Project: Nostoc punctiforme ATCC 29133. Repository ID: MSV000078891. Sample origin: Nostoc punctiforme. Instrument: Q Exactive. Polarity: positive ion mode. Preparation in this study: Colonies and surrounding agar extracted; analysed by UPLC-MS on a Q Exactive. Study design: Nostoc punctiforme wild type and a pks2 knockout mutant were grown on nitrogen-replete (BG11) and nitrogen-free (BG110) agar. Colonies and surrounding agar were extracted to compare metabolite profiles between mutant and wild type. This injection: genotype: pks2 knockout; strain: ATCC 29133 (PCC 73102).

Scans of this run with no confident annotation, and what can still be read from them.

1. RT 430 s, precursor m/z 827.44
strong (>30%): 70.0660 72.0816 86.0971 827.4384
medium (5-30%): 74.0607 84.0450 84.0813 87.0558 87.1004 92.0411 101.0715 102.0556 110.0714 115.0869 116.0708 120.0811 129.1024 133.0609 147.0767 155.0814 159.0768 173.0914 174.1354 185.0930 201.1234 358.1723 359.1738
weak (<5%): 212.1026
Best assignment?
Small ions: 174.1354 C6H16N5O+, 159.0768 C6H11N2O3+, 147.0767 C5H11N2O3+, 116.0708 C5H10NO2+, 115.0869 C5H11N2O+, 110.0714 C5H8N3+, 102.0556 C4H8NO2+, 101.0715 C4H9N2O+, 87.0558 C3H7N2O+, 86.0971 C5H12N+, 84.0813 C5H10N+, 84.0450 C4H6NO+, 74.0607 C3H8NO+, 72.0816 C4H10N+, 70.0660 C4H8N+. Commonly read as 86.0971 (leucine or isoleucine immonium), 84.0813 (lysine or pipecolate immonium), 70.0660 (proline immonium), though other structures fit.

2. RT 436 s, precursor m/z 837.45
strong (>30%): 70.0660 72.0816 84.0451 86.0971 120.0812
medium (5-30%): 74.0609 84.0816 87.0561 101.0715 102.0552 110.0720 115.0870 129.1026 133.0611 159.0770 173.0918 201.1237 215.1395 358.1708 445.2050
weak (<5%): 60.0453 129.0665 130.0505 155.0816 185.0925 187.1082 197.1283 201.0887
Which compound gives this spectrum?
Small ions: 173.0918 C7H13N2O3+, 159.0770 C6H11N2O3+, 115.0870 C5H11N2O+, 102.0552 C4H8NO2+, 101.0715 C4H9N2O+, 87.0561 C3H7N2O+, 86.0971 C5H12N+, 84.0816 C5H10N+, 84.0451 C4H6NO+, 74.0609 C3H8NO+, 72.0816 C4H10N+, 70.0660 C4H8N+. Commonly read as 84.0816 (lysine or pipecolate immonium), 84.0451 (glutamate or glutamine fragment), 70.0660 (proline immonium), though other structures fit.

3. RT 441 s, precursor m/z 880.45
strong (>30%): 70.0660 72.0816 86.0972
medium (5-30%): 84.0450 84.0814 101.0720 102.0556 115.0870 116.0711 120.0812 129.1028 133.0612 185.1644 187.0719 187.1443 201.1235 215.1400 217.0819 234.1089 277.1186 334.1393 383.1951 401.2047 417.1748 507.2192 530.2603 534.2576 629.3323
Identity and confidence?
Small ions: 116.0711 C5H10NO2+, 115.0870 C5H11N2O+, 102.0556 C4H8NO2+, 86.0972 C5H12N+, 84.0814 C5H10N+, 84.0450 C4H6NO+, 72.0816 C4H10N+, 70.0660 C4H8N+. Commonly read as 86.0972 (leucine or isoleucine immonium), 70.0660 (proline immonium), though other structures fit.

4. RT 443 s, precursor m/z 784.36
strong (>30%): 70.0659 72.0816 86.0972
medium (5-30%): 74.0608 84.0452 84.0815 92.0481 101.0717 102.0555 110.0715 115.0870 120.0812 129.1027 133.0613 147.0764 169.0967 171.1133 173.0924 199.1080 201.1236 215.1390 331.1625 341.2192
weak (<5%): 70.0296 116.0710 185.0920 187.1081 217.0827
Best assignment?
Small ions: 173.0924 C7H13N2O3+, 171.1133 C8H15N2O2+, 147.0764 C5H11N2O3+, 115.0870 C5H11N2O+, 110.0715 C5H8N3+, 102.0555 C4H8NO2+, 101.0717 C4H9N2O+, 86.0972 C5H12N+, 84.0815 C5H10N+, 84.0452 C4H6NO+, 74.0608 C3H8NO+, 72.0816 C4H10N+, 70.0659 C4H8N+. Commonly read as 86.0972 (leucine or isoleucine immonium), 84.0815 (lysine or pipecolate immonium), 70.0659 (proline immonium), though other structures fit.

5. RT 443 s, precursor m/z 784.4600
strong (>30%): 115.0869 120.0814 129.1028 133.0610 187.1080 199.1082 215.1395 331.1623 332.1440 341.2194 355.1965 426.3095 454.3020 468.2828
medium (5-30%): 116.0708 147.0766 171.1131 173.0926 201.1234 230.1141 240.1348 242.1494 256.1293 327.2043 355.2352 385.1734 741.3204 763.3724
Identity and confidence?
Small ions: 173.0926 C7H13N2O3+, 147.0766 C5H11N2O3+, 116.0708 C5H10NO2+, 115.0869 C5H11N2O+.

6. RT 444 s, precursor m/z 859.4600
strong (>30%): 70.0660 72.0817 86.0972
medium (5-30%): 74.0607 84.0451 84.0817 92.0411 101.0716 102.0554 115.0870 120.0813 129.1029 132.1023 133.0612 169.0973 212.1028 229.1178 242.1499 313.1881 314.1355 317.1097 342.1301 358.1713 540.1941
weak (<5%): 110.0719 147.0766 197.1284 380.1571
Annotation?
Small ions: 132.1023 C6H14NO2+, 115.0870 C5H11N2O+, 102.0554 C4H8NO2+, 101.0716 C4H9N2O+, 86.0972 C5H12N+, 84.0817 C5H10N+, 84.0451 C4H6NO+, 74.0607 C3H8NO+, 72.0817 C4H10N+, 70.0660 C4H8N+. Commonly read as 86.0972 (leucine or isoleucine immonium), 84.0817 (lysine or pipecolate immonium), 84.0451 (glutamate or glutamine fragment), though other structures fit.

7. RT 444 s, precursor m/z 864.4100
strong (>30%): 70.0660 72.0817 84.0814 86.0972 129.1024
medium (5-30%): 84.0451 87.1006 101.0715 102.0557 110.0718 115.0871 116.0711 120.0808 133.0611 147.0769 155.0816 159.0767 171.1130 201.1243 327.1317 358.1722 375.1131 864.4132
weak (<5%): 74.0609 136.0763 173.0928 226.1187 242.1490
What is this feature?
Small ions: 159.0767 C6H11N2O3+, 147.0769 C5H11N2O3+, 116.0711 C5H10NO2+, 115.0871 C5H11N2O+, 102.0557 C4H8NO2+, 101.0715 C4H9N2O+, 86.0972 C5H12N+, 84.0814 C5H10N+, 84.0451 C4H6NO+, 72.0817 C4H10N+, 70.0660 C4H8N+. Commonly read as 86.0972 (leucine or isoleucine immonium), 84.0814 (lysine or pipecolate immonium), 84.0451 (glutamate or glutamine fragment), though other structures fit.

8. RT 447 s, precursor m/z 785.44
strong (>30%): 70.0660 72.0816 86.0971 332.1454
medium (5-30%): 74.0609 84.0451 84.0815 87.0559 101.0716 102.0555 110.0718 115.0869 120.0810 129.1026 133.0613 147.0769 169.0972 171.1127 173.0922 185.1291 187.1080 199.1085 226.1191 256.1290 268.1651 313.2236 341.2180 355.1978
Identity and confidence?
Small ions: 173.0922 C7H13N2O3+, 147.0769 C5H11N2O3+, 115.0869 C5H11N2O+, 102.0555 C4H8NO2+, 101.0716 C4H9N2O+, 87.0559 C3H7N2O+, 86.0971 C5H12N+, 84.0815 C5H10N+, 84.0451 C4H6NO+, 74.0609 C3H8NO+, 72.0816 C4H10N+, 70.0660 C4H8N+. Commonly read as 86.0971 (leucine or isoleucine immonium), 84.0815 (lysine or pipecolate immonium), 84.0451 (glutamate or glutamine fragment), though other structures fit.

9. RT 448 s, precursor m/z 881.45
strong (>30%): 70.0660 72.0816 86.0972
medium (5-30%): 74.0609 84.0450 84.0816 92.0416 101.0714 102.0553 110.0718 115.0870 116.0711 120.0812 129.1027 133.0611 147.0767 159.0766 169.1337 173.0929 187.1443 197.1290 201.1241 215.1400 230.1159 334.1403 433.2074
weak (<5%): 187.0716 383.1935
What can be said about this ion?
Small ions: 173.0929 C7H13N2O3+, 159.0766 C6H11N2O3+, 147.0767 C5H11N2O3+, 116.0711 C5H10NO2+, 115.0870 C5H11N2O+, 102.0553 C4H8NO2+, 101.0714 C4H9N2O+, 86.0972 C5H12N+, 84.0816 C5H10N+, 84.0450 C4H6NO+, 74.0609 C3H8NO+, 72.0816 C4H10N+, 70.0660 C4H8N+. Commonly read as 86.0972 (leucine or isoleucine immonium), 84.0816 (lysine or pipecolate immonium), 84.0450 (glutamate or glutamine fragment), though other structures fit.

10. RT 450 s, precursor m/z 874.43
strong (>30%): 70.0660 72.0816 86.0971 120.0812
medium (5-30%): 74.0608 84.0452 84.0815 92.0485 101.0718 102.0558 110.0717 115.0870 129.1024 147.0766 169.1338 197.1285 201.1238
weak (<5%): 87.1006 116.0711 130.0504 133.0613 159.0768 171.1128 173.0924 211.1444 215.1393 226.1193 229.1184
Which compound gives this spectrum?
Small ions: 147.0766 C5H11N2O3+, 115.0870 C5H11N2O+, 110.0717 C5H8N3+, 102.0558 C4H8NO2+, 101.0718 C4H9N2O+, 86.0971 C5H12N+, 84.0815 C5H10N+, 84.0452 C4H6NO+, 74.0608 C3H8NO+, 72.0816 C4H10N+, 70.0660 C4H8N+. Commonly read as 86.0971 (leucine or isoleucine immonium), 84.0815 (lysine or pipecolate immonium), 70.0660 (proline immonium), though other structures fit.

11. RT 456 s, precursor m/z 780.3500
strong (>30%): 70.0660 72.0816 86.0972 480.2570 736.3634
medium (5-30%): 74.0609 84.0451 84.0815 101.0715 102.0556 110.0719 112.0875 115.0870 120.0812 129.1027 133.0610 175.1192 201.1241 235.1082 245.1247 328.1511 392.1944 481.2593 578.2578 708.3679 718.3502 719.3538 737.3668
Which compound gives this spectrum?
Small ions: 115.0870 C5H11N2O+, 102.0556 C4H8NO2+, 101.0715 C4H9N2O+, 86.0972 C5H12N+, 84.0815 C5H10N+, 84.0451 C4H6NO+, 74.0609 C3H8NO+, 72.0816 C4H10N+, 70.0660 C4H8N+. Commonly read as 86.0972 (leucine or isoleucine immonium), 70.0660 (proline immonium), though other structures fit.

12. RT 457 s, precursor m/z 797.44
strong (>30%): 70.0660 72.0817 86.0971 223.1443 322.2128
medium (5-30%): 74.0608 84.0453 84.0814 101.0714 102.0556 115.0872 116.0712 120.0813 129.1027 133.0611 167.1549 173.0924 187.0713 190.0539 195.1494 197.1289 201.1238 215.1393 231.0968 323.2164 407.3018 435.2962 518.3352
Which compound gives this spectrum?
Small ions: 173.0924 C7H13N2O3+, 167.1549 C10H19N2+, 116.0712 C5H10NO2+, 115.0872 C5H11N2O+, 102.0556 C4H8NO2+, 101.0714 C4H9N2O+, 86.0971 C5H12N+, 84.0814 C5H10N+, 84.0453 C4H6NO+, 74.0608 C3H8NO+, 72.0817 C4H10N+, 70.0660 C4H8N+. Commonly read as 86.0971 (leucine or isoleucine immonium), 84.0814 (lysine or pipecolate immonium), 84.0453 (glutamate or glutamine fragment), though other structures fit.

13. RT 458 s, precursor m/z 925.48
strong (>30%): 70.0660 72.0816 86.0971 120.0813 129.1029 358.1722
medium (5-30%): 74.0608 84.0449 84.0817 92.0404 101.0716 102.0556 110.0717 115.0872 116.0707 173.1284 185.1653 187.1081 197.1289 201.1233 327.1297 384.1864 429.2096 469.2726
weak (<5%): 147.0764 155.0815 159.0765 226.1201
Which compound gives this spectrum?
Small ions: 116.0707 C5H10NO2+, 115.0872 C5H11N2O+, 110.0717 C5H8N3+, 102.0556 C4H8NO2+, 101.0716 C4H9N2O+, 86.0971 C5H12N+, 84.0817 C5H10N+, 84.0449 C4H6NO+, 74.0608 C3H8NO+, 72.0816 C4H10N+, 70.0660 C4H8N+. Commonly read as 86.0971 (leucine or isoleucine immonium), 84.0817 (lysine or pipecolate immonium), 84.0449 (glutamate or glutamine fragment), though other structures fit.

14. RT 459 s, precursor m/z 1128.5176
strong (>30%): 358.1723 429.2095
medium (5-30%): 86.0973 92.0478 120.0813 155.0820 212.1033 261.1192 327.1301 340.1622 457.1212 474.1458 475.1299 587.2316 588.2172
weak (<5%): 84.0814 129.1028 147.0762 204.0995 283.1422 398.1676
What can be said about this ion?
Small ions: 155.0820 C7H11N2O2+, 86.0973 C5H12N+. Commonly read as 86.0973 (leucine or isoleucine immonium), though other structures fit.

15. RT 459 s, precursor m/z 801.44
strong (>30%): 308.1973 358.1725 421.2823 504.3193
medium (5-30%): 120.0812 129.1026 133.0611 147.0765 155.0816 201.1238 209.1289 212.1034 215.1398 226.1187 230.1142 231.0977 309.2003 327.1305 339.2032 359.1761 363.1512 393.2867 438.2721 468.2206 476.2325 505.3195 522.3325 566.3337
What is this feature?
Small ions: 147.0765 C5H11N2O3+.

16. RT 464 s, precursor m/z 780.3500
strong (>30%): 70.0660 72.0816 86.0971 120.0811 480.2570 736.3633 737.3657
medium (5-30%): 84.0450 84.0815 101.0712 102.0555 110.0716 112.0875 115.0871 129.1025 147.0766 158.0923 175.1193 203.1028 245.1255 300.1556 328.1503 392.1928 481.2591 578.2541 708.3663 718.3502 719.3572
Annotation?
Small ions: 158.0923 C6H12N3O2+, 147.0766 C5H11N2O3+, 115.0871 C5H11N2O+, 110.0716 C5H8N3+, 102.0555 C4H8NO2+, 101.0712 C4H9N2O+, 86.0971 C5H12N+, 84.0815 C5H10N+, 84.0450 C4H6NO+, 72.0816 C4H10N+, 70.0660 C4H8N+. Commonly read as 86.0971 (leucine or isoleucine immonium), 84.0450 (glutamate or glutamine fragment), 70.0660 (proline immonium), though other structures fit.

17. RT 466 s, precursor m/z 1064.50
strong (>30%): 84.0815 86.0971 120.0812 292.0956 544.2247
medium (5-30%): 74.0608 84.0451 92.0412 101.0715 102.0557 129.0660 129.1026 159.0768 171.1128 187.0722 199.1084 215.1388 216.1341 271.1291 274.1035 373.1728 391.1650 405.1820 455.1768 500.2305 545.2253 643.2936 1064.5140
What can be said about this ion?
Small ions: 159.0768 C6H11N2O3+, 129.0660 C5H9N2O2+, 102.0557 C4H8NO2+, 101.0715 C4H9N2O+, 86.0971 C5H12N+, 84.0815 C5H10N+, 84.0451 C4H6NO+, 74.0608 C3H8NO+. Commonly read as 86.0971 (leucine or isoleucine immonium), 84.0815 (lysine or pipecolate immonium), 84.0451 (glutamate or glutamine fragment), though other structures fit.

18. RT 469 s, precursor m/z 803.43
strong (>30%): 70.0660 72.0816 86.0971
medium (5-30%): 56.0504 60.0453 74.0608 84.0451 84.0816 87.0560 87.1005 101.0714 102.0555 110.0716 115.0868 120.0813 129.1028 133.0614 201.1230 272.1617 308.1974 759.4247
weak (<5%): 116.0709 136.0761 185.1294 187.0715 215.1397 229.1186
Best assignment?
Small ions: 115.0868 C5H11N2O+, 110.0716 C5H8N3+, 102.0555 C4H8NO2+, 101.0714 C4H9N2O+, 87.0560 C3H7N2O+, 86.0971 C5H12N+, 84.0816 C5H10N+, 84.0451 C4H6NO+, 74.0608 C3H8NO+, 72.0816 C4H10N+, 70.0660 C4H8N+, 60.0453 C2H6NO+. Commonly read as 86.0971 (leucine or isoleucine immonium), 84.0816 (lysine or pipecolate immonium), 84.0451 (glutamate or glutamine fragment), though other structures fit.

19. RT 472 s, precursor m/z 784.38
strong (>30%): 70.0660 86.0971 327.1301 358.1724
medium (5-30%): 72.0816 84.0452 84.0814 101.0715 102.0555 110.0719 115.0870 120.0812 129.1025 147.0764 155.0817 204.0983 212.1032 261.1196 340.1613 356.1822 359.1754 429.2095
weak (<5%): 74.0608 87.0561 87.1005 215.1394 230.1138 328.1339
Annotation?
Small ions: 147.0764 C5H11N2O3+, 115.0870 C5H11N2O+, 102.0555 C4H8NO2+, 101.0715 C4H9N2O+, 86.0971 C5H12N+, 84.0814 C5H10N+, 84.0452 C4H6NO+, 72.0816 C4H10N+, 70.0660 C4H8N+. Commonly read as 86.0971 (leucine or isoleucine immonium), 70.0660 (proline immonium), though other structures fit.
